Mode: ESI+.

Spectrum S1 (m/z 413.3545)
411.0982=6
398.2117=6
395.4019=9
372.1634=7
371.1593=8
343.1634=6
343.0529=8
342.9865=6
341.9887=7
292.1606=7
271.3155=9
270.3151=23 "C18H40N+ (loss of C9H5NO)"
270.0460=7
259.1309=9
255.1462=9
243.9438=6
223.0084=6
213.1199=8
203.1068=8
160.0748=8 "C10H10NO+"
158.9616=6
157.0809=6
145.0835=6
144.0800=100 "C10H10N+"
143.0754=6
123.1178=7 "C9H15+"
118.0755=6
117.0673=8
Call: C27H45N2O+; most likely C27H44N2O as [M+H]+. No structure assigned. Class: Indoles and derivatives. Retention 724 s.
Possible structures for C27H44N2O [M+H]+ (probability): Heptadecanoic acid tryptamide, CCCCCCCCCCCCCCCCC(=O)NCCc1c[nH]c2ccccc12 (0.21) | something else (0.79)

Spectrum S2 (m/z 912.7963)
910.5979=6
638.2969=3
637.3049=6
591.2534=9
532.2374=4
524.6062=12
523.6023=38
522.5980=100 "C36H76N+"
451.3727=5 "C28H51O4+"
414.2652=3
413.2690=5 "C26H37O4+"
Call: Ion formula probably C58H106NO6+. This scan alone may not settle the call. Retention 607 s.

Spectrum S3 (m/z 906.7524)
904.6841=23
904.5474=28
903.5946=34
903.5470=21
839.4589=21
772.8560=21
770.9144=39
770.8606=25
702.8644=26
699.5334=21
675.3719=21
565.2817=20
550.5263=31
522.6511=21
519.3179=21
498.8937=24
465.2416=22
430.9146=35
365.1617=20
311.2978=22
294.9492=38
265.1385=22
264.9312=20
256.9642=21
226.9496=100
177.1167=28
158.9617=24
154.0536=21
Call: Ion formula probably C58H100NO6+. Some main peaks are unassigned, so the spectrum may be mixed. Retention 596 s.

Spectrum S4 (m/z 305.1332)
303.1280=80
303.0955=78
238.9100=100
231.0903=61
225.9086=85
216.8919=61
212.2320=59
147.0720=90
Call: Ion formula probably C24H17+. May be an in-source fragment. Retention 629 s.

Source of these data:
Organism: Cyanobacteria
Acquired on: maXis
Preparation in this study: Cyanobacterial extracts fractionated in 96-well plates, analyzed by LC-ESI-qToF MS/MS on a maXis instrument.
Sample: method: LC-ESI-qToF MS/MS, maXis
Data set: Cyanobacteria
MassIVE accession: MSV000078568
